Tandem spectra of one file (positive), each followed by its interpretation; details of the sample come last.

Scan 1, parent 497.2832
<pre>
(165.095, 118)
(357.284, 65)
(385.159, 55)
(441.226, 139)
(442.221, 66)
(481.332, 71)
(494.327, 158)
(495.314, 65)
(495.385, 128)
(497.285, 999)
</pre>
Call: Tentative composition C32H37N2O3+. A better scan would help confirm this. Eluted at 7.9 min.

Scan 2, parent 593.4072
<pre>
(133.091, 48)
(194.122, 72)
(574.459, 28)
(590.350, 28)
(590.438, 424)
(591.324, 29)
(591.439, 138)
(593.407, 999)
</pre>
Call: Tentative composition C32H58NaO8+. A better scan would help confirm this. Eluted at 7.8 min.

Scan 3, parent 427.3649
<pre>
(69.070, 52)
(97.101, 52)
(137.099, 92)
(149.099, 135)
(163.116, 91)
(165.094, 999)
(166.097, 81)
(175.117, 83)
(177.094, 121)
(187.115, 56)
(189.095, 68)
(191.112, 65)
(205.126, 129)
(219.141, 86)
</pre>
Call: Small ions: 97.101 C7H13+, 69.070 C5H9+. Eluted at 8.1 min.

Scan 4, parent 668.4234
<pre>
(89.064, 36)
(133.088, 59)
(175.101, 26)
(177.117, 21)
(219.181, 26)
(233.199, 23)
(437.250, 54)
(537.355, 21) C34H49O5+
(581.372, 24)
(607.392, 28)
(622.045, 22)
(635.437, 29)
(665.492, 24)
(668.423, 999) C36H62NO8S+ (precursor)
</pre>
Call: Tentative composition C36H62NO8S+. A better scan would help confirm this. Confidence 0.70. Eluted at 8.0 min.

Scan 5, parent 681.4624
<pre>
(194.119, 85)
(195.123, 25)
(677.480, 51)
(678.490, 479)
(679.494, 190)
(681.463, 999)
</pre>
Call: Tentative composition C36H66NaO10+. This ion alone may not settle the call. Eluted at 7.7 min.

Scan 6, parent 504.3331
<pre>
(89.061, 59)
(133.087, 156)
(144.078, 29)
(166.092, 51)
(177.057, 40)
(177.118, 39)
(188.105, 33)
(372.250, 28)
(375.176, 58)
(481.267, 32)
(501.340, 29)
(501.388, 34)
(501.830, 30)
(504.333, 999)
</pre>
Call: Tentative composition C29H46NO6+. The call may need more than this one scan. Confidence 0.60. Eluted at 7.6 min.

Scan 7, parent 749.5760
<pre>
(89.058, 71)
(102.069, 54)
(121.101, 55) C9H13+
(147.120, 44)
(189.164, 54) C14H21+
(201.161, 49)
(215.180, 49) C16H23+
(221.156, 47) C14H21O2+
(247.172, 147) C16H23O2+
(275.200, 46) C18H27O2+
(339.269, 87) C24H35O+
(357.283, 999) C24H37O2+
(358.286, 340)
</pre>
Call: Tentative composition C48H77O6+. Confidence 0.51. Eluted at 8.9 min.

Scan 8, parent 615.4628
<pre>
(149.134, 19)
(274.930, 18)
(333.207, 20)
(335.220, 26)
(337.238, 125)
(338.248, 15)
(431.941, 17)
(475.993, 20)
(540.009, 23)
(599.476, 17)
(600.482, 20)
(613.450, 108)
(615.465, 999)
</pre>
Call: Ion C36H64NaO6+, likely [M+Na]+ of C36H64O6; structure open. Eluted at 8.6 min.

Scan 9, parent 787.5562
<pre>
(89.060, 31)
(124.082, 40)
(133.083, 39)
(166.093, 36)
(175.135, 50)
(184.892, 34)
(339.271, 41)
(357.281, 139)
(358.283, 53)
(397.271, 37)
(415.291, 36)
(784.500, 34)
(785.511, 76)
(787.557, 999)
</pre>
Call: Tentative composition C48H76NaO7+. This ion alone may not settle the call. Eluted at 8.5 min.

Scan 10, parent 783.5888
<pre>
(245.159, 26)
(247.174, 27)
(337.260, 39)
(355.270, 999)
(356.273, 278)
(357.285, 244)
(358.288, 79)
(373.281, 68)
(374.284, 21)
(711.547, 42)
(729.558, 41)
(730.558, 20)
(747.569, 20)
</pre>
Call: Tentative composition C48H79O8+. Some main peaks are unassigned, so the spectrum may be mixed. Eluted at 8.0 min.

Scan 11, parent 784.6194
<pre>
(221.157, 27)
(247.170, 23)
(339.272, 85) C24H35O+
(357.229, 23)
(357.283, 999) C24H37O2+
(358.287, 260)
(359.288, 22)
(375.296, 21)
(397.277, 30)
(415.286, 52) C26H39O4+
(713.555, 35)
(714.561, 27)
(731.567, 30)
(749.579, 27)
</pre>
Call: Likely CC(CCC(=O)OC(=O)CCC(C)C1CCC2C3C(O)CC4CC(O)CCC4(C)C3CCC12C)C1CCC2C3C(O)CC4CC(O)CCC4(C)C3CCC12C or a close isomer (C48H78O7, [M+NH4]+). Class: Steroids and steroid derivatives. Confidence 0.89. Eluted at 8.8 min.
Ranked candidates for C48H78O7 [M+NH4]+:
- 0.18 CC(CCC(=O)OC1CCC2(C)C(C1)CC(O)C1C2CCC2(C)C(C(C)CCC(=O)O)CCC12)C1CCC2C3C(O)CC4CC(O)CCC4(C)C3CCC12C
- 0.16 CC(CCC(=O)OC(=O)CCC(C)C1CCC2C3C(O)CC4CC(O)CCC4(C)C3CCC12C)C1CCC2C3C(O)CC4CC(O)CCC4(C)C3CCC12C
- 0.16 CC(CCC(=O)O)C1CCC2C3C(O)CC4CC(OC(=O)CCC(C)C5CCC6C7CCC8CC(O)CCC8(C)C7CC(O)C56C)CCC4(C)C3CCC12C
- 0.05 CC(CCC(=O)OC1CCC2(C)C(CCC3C2CC(O)C2(C)C(C(C)CCC(=O)O)CCC32)C1)C1CCC2C3C(O)CC4CC(O)CCC4(C)C3CCC12C
- 0.04 CC(CCC(=O)OC1CC2CC(O)CCC2(C)C2CCC3(C)C(C(C)CCC(=O)O)CCC3C12)C1CCC2C3C(O)CC4CC(O)CCC4(C)C3CCC12C
- 0.41 none of these

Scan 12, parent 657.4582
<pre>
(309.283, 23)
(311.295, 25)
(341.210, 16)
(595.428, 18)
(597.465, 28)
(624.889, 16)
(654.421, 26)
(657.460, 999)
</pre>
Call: Composition C34H66NaO10+; not identified further. This ion alone may not settle the call. Eluted at 8.3 min.

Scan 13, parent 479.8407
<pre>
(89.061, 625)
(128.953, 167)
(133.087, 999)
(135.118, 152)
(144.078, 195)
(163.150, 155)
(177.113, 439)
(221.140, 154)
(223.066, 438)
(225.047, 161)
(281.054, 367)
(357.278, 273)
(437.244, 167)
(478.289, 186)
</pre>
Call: Small ions: 163.150 C12H19+, 135.118 C10H15+, 89.061 C4H9O2+. Possible markers: 89.061 (polyethylene glycol unit). Eluted at 7.6 min.

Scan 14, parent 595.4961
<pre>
(81.069, 317) C6H9+
(109.102, 393) C8H13+
(121.102, 473) C9H13+
(123.119, 315)
(135.117, 407) C10H15+
(151.150, 344) C11H19+
(277.221, 465)
(279.236, 495)
(316.206, 999)
(318.215, 358)
(391.357, 418) C26H47O2+
(405.377, 524) C27H49O2+
(429.378, 485)
(559.476, 585) C36H63O4+
</pre>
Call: Tentative composition C36H67O6+. Confidence 0.65. Eluted at 8.8 min.

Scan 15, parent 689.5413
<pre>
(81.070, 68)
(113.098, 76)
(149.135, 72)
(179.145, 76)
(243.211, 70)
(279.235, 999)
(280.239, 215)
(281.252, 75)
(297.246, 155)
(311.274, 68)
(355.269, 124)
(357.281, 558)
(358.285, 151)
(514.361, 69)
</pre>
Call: Small ions: 81.070 C6H9+. Eluted at 8.6 min.

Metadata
Species: Homo sapiens
Mass spectrometer: maXis
Preparation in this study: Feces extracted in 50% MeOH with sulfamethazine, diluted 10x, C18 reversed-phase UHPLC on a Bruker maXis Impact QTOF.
Treatment: with buffer
Extract: 50% methanol
Material: feces
Method: C18 RP-UHPLC, Bruker maXis Impact
Clinical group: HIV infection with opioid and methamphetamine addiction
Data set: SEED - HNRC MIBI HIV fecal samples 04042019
